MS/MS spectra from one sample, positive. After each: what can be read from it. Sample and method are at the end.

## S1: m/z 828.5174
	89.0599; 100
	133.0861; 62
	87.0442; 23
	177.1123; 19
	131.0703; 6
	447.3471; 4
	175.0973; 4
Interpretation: Peaks explained: 447.3471 C28H47O4+, 177.1123 C8H17O4+, 133.0861 C6H13O3+, 131.0703 C6H11O3+, 89.0599 C4H9O2+, 87.0442 C4H7O2+. Likely OCCOCCOCCOCCOCCOCCOCCOCCOCCOCCOCCOCCOCCOCCOCCOCCOCCOCCO (C36H74O19, [M+NH4]+). Class: Organooxygen compounds. (p = 0.70). Retention 5.2 min.
Chance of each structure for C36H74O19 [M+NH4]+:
- OCCOCCOCCOCCOCCOCCOCCOCCOCCOCCOCCOCCOCCOCCOCCOCCOCCOCCO, p=0.70
- something else, p=0.30

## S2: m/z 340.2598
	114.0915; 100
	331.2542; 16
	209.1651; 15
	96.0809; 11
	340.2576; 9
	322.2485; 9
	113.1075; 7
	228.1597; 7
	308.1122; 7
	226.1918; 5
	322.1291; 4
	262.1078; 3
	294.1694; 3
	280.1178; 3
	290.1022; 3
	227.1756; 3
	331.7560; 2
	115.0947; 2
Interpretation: Fragments: 209.1651 C12H21N2O+, 114.0915 C6H12NO+, 96.0809 C6H10N+. Likely formula C18H33N3O3 ([M+H]+, ion C18H34N3O3+). (p = 0.86). Retention 5.3 min.
Chance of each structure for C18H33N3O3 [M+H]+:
- O=C1CCCCCNC(=O)CCCCCNC(=O)CCCCCN1, p=0.25
- something else, p=0.75

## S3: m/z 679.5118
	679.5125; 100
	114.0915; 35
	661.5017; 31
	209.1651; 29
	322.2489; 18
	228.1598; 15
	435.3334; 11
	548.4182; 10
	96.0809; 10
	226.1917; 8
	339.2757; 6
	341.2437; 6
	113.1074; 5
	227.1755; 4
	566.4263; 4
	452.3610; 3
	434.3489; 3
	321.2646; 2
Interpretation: Neutral losses: H2O to 661.5017. Best ion formula, uncertain: C36H67N6O6+. This scan alone may not settle the call. (p = 0.79). Retention 5.3 min.

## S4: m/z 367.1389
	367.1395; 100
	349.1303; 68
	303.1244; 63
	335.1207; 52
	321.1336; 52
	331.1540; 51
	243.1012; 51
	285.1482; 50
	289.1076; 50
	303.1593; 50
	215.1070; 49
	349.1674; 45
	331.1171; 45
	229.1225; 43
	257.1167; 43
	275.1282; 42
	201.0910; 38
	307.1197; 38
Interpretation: Neutral losses: 2 H2O to 331.1171, CH2O2 to 321.1336. Peaks explained: 321.1336 C17H21O6+, 289.1076 C16H17O5+, 243.1012 C15H15O3+. Likely formula C18H22O8 ([M+H]+, ion C18H23O8+). (p = 0.94). Retention 5.3 min.

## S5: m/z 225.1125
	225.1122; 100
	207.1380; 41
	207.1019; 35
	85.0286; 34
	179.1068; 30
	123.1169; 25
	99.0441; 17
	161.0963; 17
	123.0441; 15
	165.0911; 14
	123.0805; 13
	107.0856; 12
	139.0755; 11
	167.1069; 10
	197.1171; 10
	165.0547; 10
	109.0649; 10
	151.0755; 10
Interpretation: Neutral losses: H2O to 207.1019, CH2O2 to 179.1068, C2H4O2 to 165.0911, CH2O2 + H2O to 161.0963. Likely formula C12H16O4 ([M+H]+, ion C12H17O4+). (p = 0.85). Retention 5.3 min.

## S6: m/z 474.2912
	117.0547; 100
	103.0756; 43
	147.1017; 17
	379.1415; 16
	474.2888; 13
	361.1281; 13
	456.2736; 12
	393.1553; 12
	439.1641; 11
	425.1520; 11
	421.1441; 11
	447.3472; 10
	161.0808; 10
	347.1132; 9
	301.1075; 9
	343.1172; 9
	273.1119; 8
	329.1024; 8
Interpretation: Fragments: 147.1017 C7H15O3+, 117.0547 C5H9O3+, 103.0756 C5H11O2+. Tentatively COCCOCCOCCOCCOCCOCCOCCOCCOCC(=O)OC or a related isomer (C20H40O11, [M+NH4]+). Class: Carboxylic acids and derivatives. (p = 0.51). Retention 5.3 min.
Chance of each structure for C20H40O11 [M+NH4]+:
- COCCOCCOCCOCCOCCOCCOCCOCCOCC(=O)OC, p=0.37
- COCCOCCOCCOCCOCCOCCOCCOCCOCCC(=O)O, p=0.05
- something else, p=0.58

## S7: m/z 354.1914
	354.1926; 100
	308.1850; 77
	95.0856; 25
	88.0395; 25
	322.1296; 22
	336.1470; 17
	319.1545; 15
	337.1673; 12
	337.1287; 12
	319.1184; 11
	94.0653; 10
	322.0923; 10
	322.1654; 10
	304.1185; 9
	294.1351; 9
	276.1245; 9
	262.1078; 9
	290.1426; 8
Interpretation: Neutral losses: CH4O to 322.1654, H2O + NH3 to 319.1545, CH2O2 to 308.1850. Main product ions: 308.1850 C17H26NO4+, 95.0856 C7H11+. Likely formula C18H27NO6 ([M+H]+, ion C18H28NO6+). (p = 0.89). Retention 5.3 min.

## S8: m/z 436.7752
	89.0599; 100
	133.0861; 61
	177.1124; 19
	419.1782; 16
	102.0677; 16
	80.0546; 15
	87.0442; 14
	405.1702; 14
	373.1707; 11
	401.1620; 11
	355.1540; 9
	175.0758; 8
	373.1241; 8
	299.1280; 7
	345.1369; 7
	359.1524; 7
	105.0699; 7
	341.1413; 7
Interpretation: Fragments with one fitting formula: 133.0861 C6H13O3+, 105.0699 C8H9+, 89.0599 C4H9O2+, 87.0442 C4H7O2+. Often a marker: 133.0861 (polyethylene glycol unit), 89.0599 (polyethylene glycol unit); isomers are possible. Retention 5.3 min.

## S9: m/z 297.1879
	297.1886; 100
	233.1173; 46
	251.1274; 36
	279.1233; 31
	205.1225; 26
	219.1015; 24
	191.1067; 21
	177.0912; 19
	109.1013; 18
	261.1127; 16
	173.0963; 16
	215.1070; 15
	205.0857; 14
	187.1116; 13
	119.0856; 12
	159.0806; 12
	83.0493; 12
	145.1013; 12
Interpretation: Fragments with one fitting formula: 119.0856 C9H11+, 109.1013 C8H13+, 83.0493 C5H7O+. Retention 5.4 min.

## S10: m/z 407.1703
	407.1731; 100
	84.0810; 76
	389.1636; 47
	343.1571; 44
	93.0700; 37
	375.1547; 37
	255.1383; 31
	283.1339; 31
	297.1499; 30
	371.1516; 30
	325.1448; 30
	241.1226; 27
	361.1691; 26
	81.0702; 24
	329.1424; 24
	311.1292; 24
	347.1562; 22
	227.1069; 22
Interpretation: Neutral losses: C6H12O6 to 227.1069. Fragments with one fitting formula: 93.0700 C7H9+, 84.0810 C5H10N+, 81.0702 C6H9+. Often a marker: 84.0810 (lysine or pipecolate immonium); isomers are possible. Retention 5.4 min.

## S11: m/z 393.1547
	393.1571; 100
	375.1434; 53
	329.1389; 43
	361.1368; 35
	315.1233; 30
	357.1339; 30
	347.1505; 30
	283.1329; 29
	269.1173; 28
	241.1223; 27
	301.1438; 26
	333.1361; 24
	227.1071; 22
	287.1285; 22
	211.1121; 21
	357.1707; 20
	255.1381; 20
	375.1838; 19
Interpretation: Neutral losses: H2O to 375.1434, 2 H2O to 357.1339, CH2O2 to 347.1505, CH2O2 + H2O to 329.1389. Fragment formulas: 375.1434 C20H23O7+, 357.1339 C20H21O6+, 329.1389 C19H21O5+, 315.1233 C18H19O5+. Likely formula C20H24O8 ([M+H]+, ion C20H25O8+). (p = 0.89). Retention 5.4 min.

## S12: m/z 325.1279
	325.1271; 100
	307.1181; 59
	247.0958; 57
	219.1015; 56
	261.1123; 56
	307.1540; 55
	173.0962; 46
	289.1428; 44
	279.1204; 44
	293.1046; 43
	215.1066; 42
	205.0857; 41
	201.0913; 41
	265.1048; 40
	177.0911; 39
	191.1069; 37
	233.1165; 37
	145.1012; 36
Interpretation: Neutral losses: H2O to 307.1181, CH2O2 + H2O to 261.1123. Main product ions: 307.1181 C16H19O6+, 261.1123 C15H17O4+, 247.0958 C14H15O4+, 219.1015 C13H15O3+, 215.1066 C14H15O2+, 173.0962 C12H13O+. Likely formula C16H20O7 ([M+H]+, ion C16H21O7+). (p = 0.86). Retention 5.4 min.

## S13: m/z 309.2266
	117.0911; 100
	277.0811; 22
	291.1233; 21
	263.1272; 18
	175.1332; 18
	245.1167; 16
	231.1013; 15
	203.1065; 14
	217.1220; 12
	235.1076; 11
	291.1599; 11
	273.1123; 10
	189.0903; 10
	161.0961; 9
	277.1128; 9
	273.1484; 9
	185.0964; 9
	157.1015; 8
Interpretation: Assigned ions: 175.1332 C9H19O3+, 161.0961 C11H13O+, 157.1015 C12H13+, 117.0911 C6H13O2+. Likely formula C15H32O6 ([M+H]+, ion C15H33O6+). Retention 5.4 min.

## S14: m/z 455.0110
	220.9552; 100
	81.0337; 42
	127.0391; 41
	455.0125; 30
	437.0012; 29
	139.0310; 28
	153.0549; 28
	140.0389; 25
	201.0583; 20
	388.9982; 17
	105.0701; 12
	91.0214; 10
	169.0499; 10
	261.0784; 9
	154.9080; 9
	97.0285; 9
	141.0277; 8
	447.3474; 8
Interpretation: Neutral losses: H2O to 437.0012. Fragments with one fitting formula: 169.0499 C8H9O4+, 153.0549 C8H9O3+, 127.0391 C6H7O3+, 105.0701 C8H9+, 97.0285 C5H5O2+, 81.0337 C5H5O+. Retention 5.5 min.

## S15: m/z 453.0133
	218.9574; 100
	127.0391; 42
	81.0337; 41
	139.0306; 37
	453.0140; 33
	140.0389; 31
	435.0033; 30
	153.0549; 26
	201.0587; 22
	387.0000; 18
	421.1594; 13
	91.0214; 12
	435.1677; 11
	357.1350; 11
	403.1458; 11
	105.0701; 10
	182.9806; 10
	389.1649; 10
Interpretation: Neutral losses: H2O to 435.0033. Fragments with one fitting formula: 153.0549 C8H9O3+, 127.0391 C6H7O3+, 105.0701 C8H9+, 81.0337 C5H5O+. Retention 5.5 min.

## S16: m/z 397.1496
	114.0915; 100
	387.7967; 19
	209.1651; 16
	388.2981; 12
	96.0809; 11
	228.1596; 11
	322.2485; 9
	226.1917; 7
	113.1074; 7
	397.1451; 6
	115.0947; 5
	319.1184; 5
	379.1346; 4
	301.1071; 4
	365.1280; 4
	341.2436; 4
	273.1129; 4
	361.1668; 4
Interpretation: Best ion formula, uncertain: C19H25O9+. This scan alone may not settle the call. Some main peaks are unassigned, so the spectrum may be mixed. Retention 5.5 min.

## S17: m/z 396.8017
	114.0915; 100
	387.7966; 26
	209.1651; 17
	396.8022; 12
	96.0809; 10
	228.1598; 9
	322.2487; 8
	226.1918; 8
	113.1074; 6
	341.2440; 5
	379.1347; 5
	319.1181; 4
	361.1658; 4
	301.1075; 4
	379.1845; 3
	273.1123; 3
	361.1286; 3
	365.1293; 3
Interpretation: Fragments with one fitting formula: 114.0915 C6H12NO+, 113.1074 C6H13N2+, 96.0809 C6H10N+. Retention 5.5 min.

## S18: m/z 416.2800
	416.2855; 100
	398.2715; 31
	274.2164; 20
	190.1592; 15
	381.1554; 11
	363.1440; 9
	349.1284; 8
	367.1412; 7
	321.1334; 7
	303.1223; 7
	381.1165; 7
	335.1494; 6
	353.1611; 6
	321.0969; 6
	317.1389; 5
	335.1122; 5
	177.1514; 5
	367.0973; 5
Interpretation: No annotation. Retention 5.5 min.

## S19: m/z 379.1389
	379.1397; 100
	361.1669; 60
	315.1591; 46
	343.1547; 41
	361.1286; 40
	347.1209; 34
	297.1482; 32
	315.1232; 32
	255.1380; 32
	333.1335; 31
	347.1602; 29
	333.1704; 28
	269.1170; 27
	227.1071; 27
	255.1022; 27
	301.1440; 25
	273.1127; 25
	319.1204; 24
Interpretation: Neutral losses: H2O to 361.1286, CH2O2 to 333.1335, CH2O2 + H2O to 315.1232. Fragment formulas: 361.1286 C19H21O7+, 315.1232 C18H19O5+. Best ion formula, uncertain: C19H23O8+. (p = 0.81). Retention 5.5 min.

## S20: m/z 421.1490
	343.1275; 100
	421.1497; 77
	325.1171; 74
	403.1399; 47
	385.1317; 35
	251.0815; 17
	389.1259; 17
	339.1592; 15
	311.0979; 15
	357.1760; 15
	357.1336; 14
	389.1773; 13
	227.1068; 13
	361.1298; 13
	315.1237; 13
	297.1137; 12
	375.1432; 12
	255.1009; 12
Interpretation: Reads as metal adduct ion. (p = 0.50). Retention 5.5 min.

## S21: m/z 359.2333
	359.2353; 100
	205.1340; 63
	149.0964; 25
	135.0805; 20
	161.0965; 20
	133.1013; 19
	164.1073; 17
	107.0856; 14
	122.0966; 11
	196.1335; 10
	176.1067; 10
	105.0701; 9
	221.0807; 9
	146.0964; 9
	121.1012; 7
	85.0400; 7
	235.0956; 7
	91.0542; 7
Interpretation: Fragments: 205.1340 C12H17N2O+, 149.0964 C10H13O+. Likely formula C21H30N2O3 ([M+H]+, ion C21H31N2O3+). (p = 0.78). Retention 5.5 min.

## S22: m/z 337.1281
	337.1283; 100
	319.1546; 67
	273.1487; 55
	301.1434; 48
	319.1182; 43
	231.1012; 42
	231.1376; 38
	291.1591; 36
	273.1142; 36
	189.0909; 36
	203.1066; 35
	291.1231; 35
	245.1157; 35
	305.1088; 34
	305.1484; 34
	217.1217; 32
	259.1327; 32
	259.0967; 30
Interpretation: Neutral losses: H2O to 319.1182, CH2O2 to 291.1231. The ion is C17H21O7+. (p = 0.98). Retention 5.5 min.

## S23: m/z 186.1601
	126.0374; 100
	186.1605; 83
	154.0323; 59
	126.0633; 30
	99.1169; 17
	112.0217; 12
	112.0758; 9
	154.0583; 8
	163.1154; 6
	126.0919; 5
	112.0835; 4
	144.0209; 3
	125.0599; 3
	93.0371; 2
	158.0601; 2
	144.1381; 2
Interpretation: Fragments with one fitting formula: 126.0919 C7H12NO+, 112.0758 C6H10NO+, 99.1169 C7H15+. Retention 5.6 min.

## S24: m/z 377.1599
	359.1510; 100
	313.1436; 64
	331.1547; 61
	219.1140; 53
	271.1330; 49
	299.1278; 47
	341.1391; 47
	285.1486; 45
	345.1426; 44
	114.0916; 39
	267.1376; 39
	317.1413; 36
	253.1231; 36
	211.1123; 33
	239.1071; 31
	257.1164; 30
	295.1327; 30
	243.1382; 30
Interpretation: Neutral losses: 2 H2O to 341.1391, CH2O2 to 331.1547, CH2O2 + H2O to 313.1436. Fragments with one fitting formula: 114.0916 C6H12NO+. Tentative formulas, best first: C17H27N2NaO4P+, score 0.38. Retention 5.7 min.

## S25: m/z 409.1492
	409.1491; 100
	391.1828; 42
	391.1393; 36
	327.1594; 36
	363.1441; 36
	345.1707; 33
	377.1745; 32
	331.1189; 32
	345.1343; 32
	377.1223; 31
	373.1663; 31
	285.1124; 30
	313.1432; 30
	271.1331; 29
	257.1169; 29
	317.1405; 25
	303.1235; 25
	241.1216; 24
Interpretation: Neutral losses: H2O to 391.1393, CH4O to 377.1223, CH2O2 to 363.1441, CH2O2 + H2O to 345.1343. Fragments: 391.1393 C20H23O8+, 377.1223 C19H21O8+, 363.1441 C19H23O7+, 345.1343 C19H21O6+, 331.1189 C18H19O6+, 285.1124 C17H17O4+. Likely formula C20H24O9 ([M+H]+, ion C20H25O9+). (p = 0.92). Retention 5.7 min.
Chance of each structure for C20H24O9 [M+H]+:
- Eurycomanone, C=C1C(O)C2(O)OCC34C(CC5C(C)=CC(=O)C(O)C5(C)C23)OC(=O)C(O)C14O, p=0.13
- CC1C(=O)OC2C(O)C34C5CC(C(C)(C)C)C36CC(=O)OC6OC4(C(=O)O5)C12O, p=0.06
- something else, p=0.81

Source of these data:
Source given for the study: environmental samples
Instrument: Q-Exactive
Preparation in this study: Dissolved organic matter extracts analysed by untargeted LC-MS/MS on a Q-Exactive instrument.
Study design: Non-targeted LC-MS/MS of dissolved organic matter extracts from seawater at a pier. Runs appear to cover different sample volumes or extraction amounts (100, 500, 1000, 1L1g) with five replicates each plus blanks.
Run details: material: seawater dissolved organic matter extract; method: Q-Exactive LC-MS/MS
Title: DOM Scripps Pier - 02162016
Keywords: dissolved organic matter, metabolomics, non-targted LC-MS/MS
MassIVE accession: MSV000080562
